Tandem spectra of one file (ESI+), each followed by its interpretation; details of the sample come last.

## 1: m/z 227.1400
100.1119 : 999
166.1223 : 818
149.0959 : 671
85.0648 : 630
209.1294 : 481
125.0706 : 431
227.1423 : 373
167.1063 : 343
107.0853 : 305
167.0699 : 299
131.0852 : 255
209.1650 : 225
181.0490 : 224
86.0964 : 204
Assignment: Likely formula C11H18N2O3 ([M+H]+, ion C11H19N2O3+). It comes off at 1.3 min.
Peak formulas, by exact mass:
  167.1063 = C10H15O2+ loss of CH4N2O
  167.0699 = C9H11O3+ loss of C2H8N2
  166.1223 = C10H16NO+ loss of CH3NO2
  149.0959 = C10H13O+ loss of CH6N2O2
  131.0852 = C10H11+ loss of CH8N2O3
  125.0706 = C6H9N2O+
  107.0853 = C8H11+
  100.1119 = C6H14N+
  86.0964 = C5H12N+
  85.0648 = C5H9O+

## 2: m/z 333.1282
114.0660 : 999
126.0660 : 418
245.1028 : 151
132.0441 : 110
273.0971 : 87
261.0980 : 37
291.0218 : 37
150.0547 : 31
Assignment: [2M+Na]+ of C6H9N3O2, probably histidine, NC(Cc1c[nH]cn1)C(=O)O. Class: Carboxylic acids and derivatives. Another ion of the same compound would help confirm this. It comes off at 0.4 min.
Peak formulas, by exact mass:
  245.1028 = C12H13N4O2+ loss of H5N2NaO2
  132.0441 = C8H6NO+
  126.0660 = C5H8N3O+
  114.0660 = C4H8N3O+

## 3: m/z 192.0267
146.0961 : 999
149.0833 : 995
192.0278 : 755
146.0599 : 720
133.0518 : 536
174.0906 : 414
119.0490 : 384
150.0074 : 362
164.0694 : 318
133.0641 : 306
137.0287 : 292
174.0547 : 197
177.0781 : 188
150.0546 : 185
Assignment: Ion formula C7H7NNaO4+; adduct and structure open. Another ion of the same compound would help confirm this. It comes off at 0.6 min.

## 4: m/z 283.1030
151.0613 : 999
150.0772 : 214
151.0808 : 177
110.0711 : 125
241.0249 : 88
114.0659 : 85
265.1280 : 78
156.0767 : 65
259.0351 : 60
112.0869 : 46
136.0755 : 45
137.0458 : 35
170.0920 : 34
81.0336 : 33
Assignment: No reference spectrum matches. Candidate ion formulas, none certain: C11H15N4O5+ (64% of fragment height). Losses from the precursor: C5H8O4 to 151.0613. Small ions: 114.0659 C4H8N3O+, 110.0711 C5H8N3+. It comes off at 0.5 min.

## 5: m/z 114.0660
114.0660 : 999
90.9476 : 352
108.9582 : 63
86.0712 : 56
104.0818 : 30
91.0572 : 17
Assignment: Best ion formula, uncertain: C4H8N3O+. It comes off at 2.0 min.

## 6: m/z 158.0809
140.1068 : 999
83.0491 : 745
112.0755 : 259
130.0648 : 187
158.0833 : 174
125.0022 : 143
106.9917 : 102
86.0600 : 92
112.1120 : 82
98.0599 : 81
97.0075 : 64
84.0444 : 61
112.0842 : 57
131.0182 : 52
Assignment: Likely formula C7H11NO3 ([M+H]+, ion C7H12NO3+). It comes off at 0.9 min.

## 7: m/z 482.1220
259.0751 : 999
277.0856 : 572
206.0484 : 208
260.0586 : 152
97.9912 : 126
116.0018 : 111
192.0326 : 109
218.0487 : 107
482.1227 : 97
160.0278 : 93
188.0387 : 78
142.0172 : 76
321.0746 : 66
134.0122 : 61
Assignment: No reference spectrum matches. Candidate ion formulas, none certain: C21H25NO10P+ (100% of fragment height). It comes off at 1.7 min.

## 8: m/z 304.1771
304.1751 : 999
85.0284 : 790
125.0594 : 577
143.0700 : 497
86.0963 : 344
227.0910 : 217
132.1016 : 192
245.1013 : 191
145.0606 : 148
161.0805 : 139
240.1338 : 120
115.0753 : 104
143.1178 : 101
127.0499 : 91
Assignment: Tentatively the lipid CAR 7:1;O2 (C14H25NO6, [M+H]+). It comes off at 0.9 min.
Peak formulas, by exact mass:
  304.1751 = precursor
  245.1013 = C11H17O6+ loss of C3H9N
  227.0910 = C11H15O5+ loss of C3H11NO
  161.0805 = C7H13O4+
  143.0700 = C7H11O3+
  132.1016 = C6H14NO2+
  125.0594 = C7H9O2+
  115.0753 = C6H11O2+
  86.0963 = C5H12N+
  85.0284 = C4H5O2+

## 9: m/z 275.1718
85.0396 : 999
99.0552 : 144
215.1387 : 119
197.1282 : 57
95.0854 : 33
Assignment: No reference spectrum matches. Candidate ion formulas, none certain: C11H23N4O4+ (94% of fragment height). Small ions: 99.0552 C4H7N2O+, 85.0396 C3H5N2O+. It comes off at 1.5 min.

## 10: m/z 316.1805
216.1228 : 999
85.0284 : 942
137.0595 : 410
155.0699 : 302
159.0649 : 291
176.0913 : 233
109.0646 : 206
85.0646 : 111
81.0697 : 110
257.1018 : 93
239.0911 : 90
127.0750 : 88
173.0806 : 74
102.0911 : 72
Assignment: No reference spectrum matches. No confident formula. Small ions: 85.0284 C4H5O2+, 81.0697 C6H9+. It comes off at 1.5 min.

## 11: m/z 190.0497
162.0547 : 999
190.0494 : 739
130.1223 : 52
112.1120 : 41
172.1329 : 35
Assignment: Likely formula C10H7NO3 ([M+H]+, ion C10H8NO3+). It comes off at 1.8 min.
Peak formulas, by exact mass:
  190.0494 = precursor
  162.0547 = C9H8NO2+ loss of CO
Chance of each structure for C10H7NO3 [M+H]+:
  Kynurenic acid, O=C(O)c1cc(=O)c2ccccc2[nH]1, p=37%
  8-hydroxy-2-quinolinecarboxylic acid, O=C(O)c1ccc2cccc(O)c2n1, p=7%
  other, p=56%

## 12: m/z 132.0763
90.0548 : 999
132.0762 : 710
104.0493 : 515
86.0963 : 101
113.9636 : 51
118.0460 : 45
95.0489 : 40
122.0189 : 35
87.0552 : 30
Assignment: [M+H]+ of C4H9N3O2, probably Creatine, CN(CC(=O)O)C(=N)N. Class: Carboxylic acids and derivatives. It comes off at 0.9 min.
Peak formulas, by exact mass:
  132.0762 = precursor
  90.0548 = C3H8NO2+ loss of CH2N2
Chance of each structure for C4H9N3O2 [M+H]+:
  Creatine, CN(CC(=O)O)C(=N)N, p=71%
  other, p=29%

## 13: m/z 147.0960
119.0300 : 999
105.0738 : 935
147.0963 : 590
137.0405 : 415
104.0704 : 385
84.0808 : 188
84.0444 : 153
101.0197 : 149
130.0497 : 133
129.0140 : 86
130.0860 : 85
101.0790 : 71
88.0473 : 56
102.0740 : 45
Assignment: Best ion formula, uncertain: C5H12N3O2+. The selected precursor is its M+1 isotope peak. It comes off at 0.4 min.

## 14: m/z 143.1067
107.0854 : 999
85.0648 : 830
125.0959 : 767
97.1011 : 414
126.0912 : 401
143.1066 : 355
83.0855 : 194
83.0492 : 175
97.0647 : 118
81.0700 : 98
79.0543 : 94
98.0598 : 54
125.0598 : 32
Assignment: Likely formula C8H14O2 ([M+H]+, ion C8H15O2+). It comes off at 0.8 min.
Peak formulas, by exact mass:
  143.1066 = precursor
  107.0854 = C8H11+ loss of 2 H2O
  97.1011 = C7H13+ loss of CH2O2
  97.0647 = C6H9O+ loss of C2H6O
  85.0648 = C5H9O+ loss of C3H6O
  83.0855 = C6H11+ loss of C2H4O2
  83.0492 = C5H7O+ loss of C3H8O
  81.0700 = C6H9+ loss of C2H6O2
  79.0543 = C6H7+ loss of C2H8O2

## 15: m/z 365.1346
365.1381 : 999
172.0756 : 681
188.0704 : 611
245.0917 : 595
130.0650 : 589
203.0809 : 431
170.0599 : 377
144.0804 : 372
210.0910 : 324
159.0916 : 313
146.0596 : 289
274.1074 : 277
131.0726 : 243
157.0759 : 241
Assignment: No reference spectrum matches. Candidate ion formulas, none certain: C17H21N2O7+ (96% of fragment height). Losses from the precursor: C6H10O5 to 203.0809. Small ions: 159.0916 C10H11N2+, 157.0759 C10H9N2+, 144.0804 C10H10N+, 130.0650 C9H8N+. It comes off at 0.6 min.

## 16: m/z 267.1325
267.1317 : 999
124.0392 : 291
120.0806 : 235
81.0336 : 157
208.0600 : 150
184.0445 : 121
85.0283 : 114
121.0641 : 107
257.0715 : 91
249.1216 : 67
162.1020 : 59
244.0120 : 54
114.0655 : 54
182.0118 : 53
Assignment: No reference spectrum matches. Candidate ion formulas, none certain: C13H19N2O4+ (54% of fragment height). If right, neutral C13H18N2O4, [M+H]+. Under C13H19N2O4+: main product ions: 208.0600 C10H10NO4+, 124.0392 C6H6NO2+, 121.0641 C8H9O+, 120.0806 C8H10N+, 85.0283 C4H5O2+, 81.0336 C5H5O+. Losses from the precursor: H2O to 249.1216, C3H9N to 208.0600. It comes off at 0.5 min.

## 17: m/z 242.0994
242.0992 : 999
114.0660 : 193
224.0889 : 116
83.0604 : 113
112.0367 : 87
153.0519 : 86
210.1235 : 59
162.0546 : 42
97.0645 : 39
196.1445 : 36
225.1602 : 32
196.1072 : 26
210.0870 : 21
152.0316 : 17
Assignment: Best ion formula, uncertain: C9H17NNaO5+. It comes off at 0.6 min.

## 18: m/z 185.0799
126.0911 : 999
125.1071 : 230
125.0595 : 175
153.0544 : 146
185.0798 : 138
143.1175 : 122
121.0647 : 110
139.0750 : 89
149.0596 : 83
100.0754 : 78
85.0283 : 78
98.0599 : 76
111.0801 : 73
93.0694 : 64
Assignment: Likely formula C9H12O4 ([M+H]+, ion C9H13O4+). Much of the strong signal is not assigned to this ion. It comes off at 1.0 min.

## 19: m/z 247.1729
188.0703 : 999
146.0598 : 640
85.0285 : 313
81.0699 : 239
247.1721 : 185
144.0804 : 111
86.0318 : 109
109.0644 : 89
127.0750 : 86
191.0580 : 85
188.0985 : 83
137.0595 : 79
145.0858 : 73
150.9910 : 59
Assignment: Best ion formula, uncertain: C12H24NO4+. The selected precursor is its M+1 isotope peak. It comes off at 1.3 min.

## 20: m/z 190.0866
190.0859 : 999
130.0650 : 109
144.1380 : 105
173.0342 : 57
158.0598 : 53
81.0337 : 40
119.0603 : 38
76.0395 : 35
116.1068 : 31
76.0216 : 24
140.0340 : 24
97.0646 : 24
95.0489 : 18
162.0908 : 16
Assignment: Likely formula C11H11NO2 ([M+H]+, ion C11H12NO2+). It comes off at 0.8 min.
Peak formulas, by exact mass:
  190.0859 = precursor
  162.0908 = C10H12NO+ loss of CO
  158.0598 = C10H8NO+ loss of CH4O
  130.0650 = C9H8N+ loss of C2H4O2
  97.0646 = C6H9O+ loss of C5H3NO
  95.0489 = C6H7O+ loss of C5H5NO
  81.0337 = C5H5O+
  76.0395 = C2H6NO2+

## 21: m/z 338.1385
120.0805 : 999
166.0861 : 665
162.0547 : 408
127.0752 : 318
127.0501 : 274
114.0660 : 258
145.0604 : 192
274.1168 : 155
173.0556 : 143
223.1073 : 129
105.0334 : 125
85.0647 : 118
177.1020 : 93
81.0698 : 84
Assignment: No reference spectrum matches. Candidate ion formulas, none certain: C12H24N3O6S+ (100% of fragment height). Small ions: 173.0556 C6H9N2O4+, 145.0604 C5H9N2O3+, 127.0752 C7H11O2+, 127.0501 C5H7N2O2+, 120.0805 C8H10N+, 114.0660 C4H8N3O+, 85.0647 C5H9O+, 81.0698 C6H9+. It comes off at 1.2 min.

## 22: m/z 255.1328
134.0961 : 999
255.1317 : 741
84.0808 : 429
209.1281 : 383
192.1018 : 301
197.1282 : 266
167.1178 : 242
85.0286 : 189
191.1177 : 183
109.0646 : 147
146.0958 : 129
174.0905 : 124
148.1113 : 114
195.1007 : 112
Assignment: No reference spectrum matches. Candidate ion formulas, none certain: C12H19N2O4+ (96% of fragment height). If right, neutral C12H18N2O4, [M+H]+. Under C12H19N2O4+: fragment formulas: 209.1281 C11H17N2O2+, 197.1282 C10H17N2O2+, 195.1007 C11H15O3+, 192.1018 C11H14NO2+, 191.1177 C11H15N2O+, 174.0905 C11H12NO+, 167.1178 C9H15N2O+, 148.1113 C10H14N+, 146.0958 C10H12N+, 134.0961 C9H12N+, 109.0646 C7H9O+, 85.0286 C4H5O2+, 84.0808 C5H10N+. Losses from the precursor: CH2O2 to 209.1281, CH2O2 + H2O to 191.1177. It comes off at 0.9 min.

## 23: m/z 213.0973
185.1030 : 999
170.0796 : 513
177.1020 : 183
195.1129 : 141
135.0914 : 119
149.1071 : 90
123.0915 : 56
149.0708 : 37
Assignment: [M+H]+ of C8H12N4O3; best candidate, uncertain: CN(C=O)c1c(N)n(C)c(=O)n(C)c1=O. Class: Diazines. It comes off at 0.6 min.
Peak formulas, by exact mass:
  185.1030 = C7H13N4O2+ loss of CO
  170.0796 = C6H10N4O2+•
  123.0915 = C7H11N2+ loss of CH2N2O3
Chance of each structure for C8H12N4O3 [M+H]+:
  CN(C=O)c1c(N)n(C)c(=O)n(C)c1=O, p=67%
  other, p=33%

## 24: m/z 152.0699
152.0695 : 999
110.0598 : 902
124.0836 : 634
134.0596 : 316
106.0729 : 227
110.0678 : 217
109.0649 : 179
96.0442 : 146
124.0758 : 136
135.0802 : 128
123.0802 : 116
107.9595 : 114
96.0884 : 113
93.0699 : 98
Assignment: Likely formula C8H9NO2 ([M+H]+, ion C8H10NO2+). It comes off at 1.4 min.
Peak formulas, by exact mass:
  152.0695 = precursor
  134.0596 = C8H8NO+ loss of H2O
  124.0758 = C7H10NO+ loss of CO
  110.0598 = C6H8NO+ loss of C2H2O
  109.0649 = C7H9O+ loss of HNCO
  96.0442 = C5H6NO+ loss of C3H4O
  93.0699 = C7H9+ loss of CHNO2
Chance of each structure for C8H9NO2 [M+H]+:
  Acetaminophen, CC(=O)Nc1ccc(O)cc1, p=13%
  other, p=87%

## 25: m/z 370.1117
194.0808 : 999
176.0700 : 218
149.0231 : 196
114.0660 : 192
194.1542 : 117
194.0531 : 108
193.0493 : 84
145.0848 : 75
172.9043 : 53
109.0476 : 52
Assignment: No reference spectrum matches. Candidate ion formulas, none certain: C15H17N5NaO5+ (86% of fragment height). Losses from the precursor: C6H8O6 to 194.0808. Small ions: 114.0660 C4H8N3O+. It comes off at 1.9 min.

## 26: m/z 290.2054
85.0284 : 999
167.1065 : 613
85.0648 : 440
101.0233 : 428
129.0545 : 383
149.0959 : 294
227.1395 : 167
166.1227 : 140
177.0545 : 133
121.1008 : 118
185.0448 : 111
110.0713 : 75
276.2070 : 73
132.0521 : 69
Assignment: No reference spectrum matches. No confident formula. Small ions: 129.0545 C6H9O3+, 101.0233 C4H5O3+, 85.0648 C5H9O+, 85.0284 C4H5O2+. It comes off at 1.2 min.

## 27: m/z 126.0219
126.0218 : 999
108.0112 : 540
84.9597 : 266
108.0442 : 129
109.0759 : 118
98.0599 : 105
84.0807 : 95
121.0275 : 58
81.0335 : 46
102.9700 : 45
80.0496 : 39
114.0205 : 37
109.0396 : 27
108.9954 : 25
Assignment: Best structure, with high confidence: Taurine, NCCS(=O)(=O)O (C2H7NO3S, [M+H]+). It comes off at 0.4 min.

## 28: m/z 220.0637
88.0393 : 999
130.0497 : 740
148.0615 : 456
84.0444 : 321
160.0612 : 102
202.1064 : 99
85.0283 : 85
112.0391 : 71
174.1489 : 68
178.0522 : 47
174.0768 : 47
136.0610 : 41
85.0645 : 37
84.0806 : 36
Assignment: Likely formula C8H13NO4S ([M+H]+, ion C8H14NO4S+). Class: Carboxylic acids and derivatives. It comes off at 0.5 min.
Peak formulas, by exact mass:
  178.0522 = C6H12NO3S+ loss of C2H2O
  136.0610 = C4H10NO4+ loss of C4H4S
  130.0497 = C5H8NO3+ loss of C3H6OS
  112.0391 = C5H6NO2+
  88.0393 = C3H6NO2+
  85.0283 = C4H5O2+
  84.0444 = C4H6NO+
Chance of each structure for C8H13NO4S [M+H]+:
  N-acetylalliin, C=CCS(=O)CC(NC(C)=O)C(=O)O, p=10%
  N-acetyl-S-(1Z)-propenyl-cysteine-sulfoxide, CC=CS(=O)CC(NC(C)=O)C(=O)O, p=10%
  other, p=80%

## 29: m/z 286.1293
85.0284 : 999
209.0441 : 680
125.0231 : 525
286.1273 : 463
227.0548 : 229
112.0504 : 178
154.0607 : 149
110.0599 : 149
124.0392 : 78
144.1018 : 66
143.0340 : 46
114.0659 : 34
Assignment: Likely formula C13H19NO6 ([M+H]+, ion C13H20NO6+). It comes off at 0.5 min.
Peak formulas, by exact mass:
  286.1273 = precursor
  227.0548 = C10H11O6+ loss of C3H9N
  209.0441 = C10H9O5+ loss of C3H11NO
  144.1018 = C7H14NO2+
  143.0340 = C6H7O4+
  125.0231 = C6H5O3+
  124.0392 = C6H6NO2+
  110.0599 = C6H8NO+
  85.0284 = C4H5O2+
Chance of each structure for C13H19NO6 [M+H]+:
  5-hydroxymethyl-2-furoylcarnitine, C[N+](C)(C)CC(CC(=O)[O-])OC(=O)c1ccc(CO)o1, p=51%
  C=C(C(=C)C(=O)OC(CC(=O)[O-])C[N+](C)(C)C)C(=O)O, p=6%
  other, p=43%

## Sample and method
Study organism: Homo sapiens
Acquired on: Q Exactive
Study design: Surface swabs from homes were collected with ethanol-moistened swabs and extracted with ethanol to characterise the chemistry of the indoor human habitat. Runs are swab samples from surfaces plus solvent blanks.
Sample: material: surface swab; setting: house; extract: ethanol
Data set: Homechem LCMS data
Tags: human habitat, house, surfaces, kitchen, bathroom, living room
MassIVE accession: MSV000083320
